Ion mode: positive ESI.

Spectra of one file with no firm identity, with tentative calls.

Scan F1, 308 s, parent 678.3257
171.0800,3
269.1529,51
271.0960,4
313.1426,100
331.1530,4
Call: Likely formula C19H22O5 ([2M+NH4]+, ion C38H48NO10+). This ion alone may not settle the call.
Peak assignments: 269.1529: C18H21O2+; 313.1426: C19H21O4+

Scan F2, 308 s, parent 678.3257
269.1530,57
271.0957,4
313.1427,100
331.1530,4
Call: Likely formula C19H22O5 ([2M+NH4]+, ion C38H48NO10+). This ion alone may not settle the call.
Peak assignments: 269.1530: C18H21O2+; 271.0957: C16H15O4+; 313.1427: C19H21O4+

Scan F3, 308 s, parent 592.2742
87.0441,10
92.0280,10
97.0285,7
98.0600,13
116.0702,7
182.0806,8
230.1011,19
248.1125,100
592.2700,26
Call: Low-mass fragments fit 116.0702 C5H10NO2+, 98.0600 C5H8NO+, 97.0285 C5H5O2+, 87.0441 C4H7O2+. No formula scored well. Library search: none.

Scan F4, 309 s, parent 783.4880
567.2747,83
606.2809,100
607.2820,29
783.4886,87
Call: Composition C42H71O13+; not identified further. A better scan would help confirm this.

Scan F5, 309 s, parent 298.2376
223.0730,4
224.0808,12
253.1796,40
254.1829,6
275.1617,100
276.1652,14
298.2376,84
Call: Tentative composition C17H32NO3+. Some main peaks are unassigned, so the spectrum may be mixed.

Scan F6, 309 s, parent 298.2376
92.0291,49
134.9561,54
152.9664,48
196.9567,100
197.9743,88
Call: Tentative composition C17H32NO3+. Some main peaks are unassigned, so the spectrum may be mixed.

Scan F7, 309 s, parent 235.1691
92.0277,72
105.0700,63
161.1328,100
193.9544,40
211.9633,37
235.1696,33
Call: Likely formula C15H22O2 ([M+H]+, ion C15H23O2+).
Peak assignments: 105.0700: C8H9+; 161.1328: C12H17+ (C3H6O2 lost); 235.1696: C15H23O2+ precursor

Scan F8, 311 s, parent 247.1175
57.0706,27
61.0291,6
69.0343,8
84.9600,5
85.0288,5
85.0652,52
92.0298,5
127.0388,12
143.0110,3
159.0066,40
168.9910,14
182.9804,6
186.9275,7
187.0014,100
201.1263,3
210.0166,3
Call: Tentative composition C11H19O6+. Some main peaks are unassigned, so the spectrum may be mixed.

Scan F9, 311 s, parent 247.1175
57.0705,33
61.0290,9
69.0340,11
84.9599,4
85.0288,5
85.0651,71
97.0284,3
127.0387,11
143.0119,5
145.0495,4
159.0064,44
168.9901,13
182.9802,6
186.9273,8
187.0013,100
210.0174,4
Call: Tentative composition C11H19O6+. Some main peaks are unassigned, so the spectrum may be mixed.

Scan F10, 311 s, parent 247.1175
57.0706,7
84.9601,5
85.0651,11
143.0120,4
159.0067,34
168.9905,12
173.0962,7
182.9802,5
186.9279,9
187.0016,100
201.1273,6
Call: Precursor loses C6H10O5 to 85.0651. Low-mass fragments fit 85.0651 C5H9O+. No formula scored well. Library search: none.

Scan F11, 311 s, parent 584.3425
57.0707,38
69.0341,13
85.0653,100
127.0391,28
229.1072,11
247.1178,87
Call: [M+NH4]+ of C30H46O10; a weak lead is C=C1C2CCC3C4(C)CC(OC5OC(CO)C(O)C(O)C5OC(=O)CC(C)C)CC(C(=O)O)C4CCC3(C2)C1O or something close to it. Class: Prenol lipids.
Ranked candidates for C30H46O10 [M+NH4]+: 0.33 C=C1C2CCC3C4(C)CC(OC5OC(CO)C(O)C(O)C5OC(=O)CC(C)C)CC(C(=O)O)C4CCC3(C2)C1O; 0.14 C=C1C2CCC3C4(C)CC(OC5OC(COC(=O)CC(C)C)C(O)C(O)C5O)CC(C(=O)O)C4CCC3(C2)C1O; 0.53 not listed
Peak assignments: 57.0707: C4H9+; 69.0341: C4H5O+; 85.0653: C5H9O+; 127.0391: C6H7O3+; 229.1072: C11H17O5+; 247.1178: C11H19O6+

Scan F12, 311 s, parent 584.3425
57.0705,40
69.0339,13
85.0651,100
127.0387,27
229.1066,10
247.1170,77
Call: [M+NH4]+ of C30H46O10; a weak lead is C=C1C2CCC3C4(C)CC(OC5OC(CO)C(O)C(O)C5OC(=O)CC(C)C)CC(C(=O)O)C4CCC3(C2)C1O or something close to it. Class: Prenol lipids.
Ranked candidates for C30H46O10 [M+NH4]+: 0.33 C=C1C2CCC3C4(C)CC(OC5OC(CO)C(O)C(O)C5OC(=O)CC(C)C)CC(C(=O)O)C4CCC3(C2)C1O; 0.14 C=C1C2CCC3C4(C)CC(OC5OC(COC(=O)CC(C)C)C(O)C(O)C5O)CC(C(=O)O)C4CCC3(C2)C1O; 0.53 not listed
Peak assignments: 57.0705: C4H9+; 69.0339: C4H5O+; 85.0651: C5H9O+; 127.0387: C6H7O3+; 229.1066: C11H17O5+; 247.1170: C11H19O6+

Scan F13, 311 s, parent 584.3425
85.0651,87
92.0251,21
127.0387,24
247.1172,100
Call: Tentative composition C30H50NO10+.
Ranked candidates for C30H46O10 [M+NH4]+: 0.37 C=C1C2CCC3C4(C)CC(OC5OC(CO)C(O)C(O)C5OC(=O)CC(C)C)CC(C(=O)O)C4CCC3(C2)C1O; 0.12 C=C1C2CCC3C4(C)CC(OC5OC(COC(=O)CC(C)C)C(O)C(O)C5O)CC(C(=O)O)C4CCC3(C2)C1O; 0.51 not listed
Peak assignments: 85.0651: C5H9O+; 92.0251: C6H4O+•; 127.0387: C6H7O3+; 247.1172: C11H19O6+

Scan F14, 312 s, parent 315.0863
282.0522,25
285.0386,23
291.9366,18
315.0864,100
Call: Likely formula C17H14O6 ([M+H]+, ion C17H15O6+).
Ranked candidates for C17H14O6 [M+H]+: 0.14 Rhynchotechol, COc1c(O)cc2c(c1OC)C(=O)c1c(ccc(C)c1O)C2=O; 0.06 COc1c(O)c(OC)c2oc(-c3ccccc3)cc(=O)c2c1O; 0.04 Calanquinone a, COC1=CC(=O)c2ccc3cc(OC)c(OC)c(O)c3c2C1=O; 0.04 1,5-dihydroxy-3,4-dimethoxy-2-methylanthraquinone, COc1c(C)c(O)c2c(c1OC)C(=O)c1c(O)cccc1C2=O; 0.72 not listed
Peak assignments: 282.0522: C16H10O5+•; 285.0386: C15H9O6+ (C2H6 lost); 315.0864: C17H15O6+ precursor

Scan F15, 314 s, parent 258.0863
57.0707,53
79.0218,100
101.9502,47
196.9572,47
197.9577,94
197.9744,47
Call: Tentative composition C8H13ClN7O+. A better scan would help confirm this. Some main peaks are unassigned, so the spectrum may be mixed.

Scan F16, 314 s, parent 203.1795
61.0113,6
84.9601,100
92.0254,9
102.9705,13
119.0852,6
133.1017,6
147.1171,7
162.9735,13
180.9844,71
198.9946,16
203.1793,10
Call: Tentative composition C15H23+. This spectrum alone may not be enough to confirm it. Some main peaks are unassigned, so the spectrum may be mixed.

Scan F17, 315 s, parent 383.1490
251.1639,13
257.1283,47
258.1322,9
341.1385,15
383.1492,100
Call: Composition C22H23O6+; not identified further. A better scan would help confirm this.

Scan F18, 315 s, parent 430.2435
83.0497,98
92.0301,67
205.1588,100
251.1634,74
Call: Tentative composition C21H36NO8+.
Peak assignments: 83.0497: C5H7O+; 205.1588: C14H21O+; 251.1634: C15H23O3+

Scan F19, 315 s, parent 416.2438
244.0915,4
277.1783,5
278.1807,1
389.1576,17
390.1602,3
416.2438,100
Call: Tentative composition C24H34NO5+. A better scan would help confirm this.
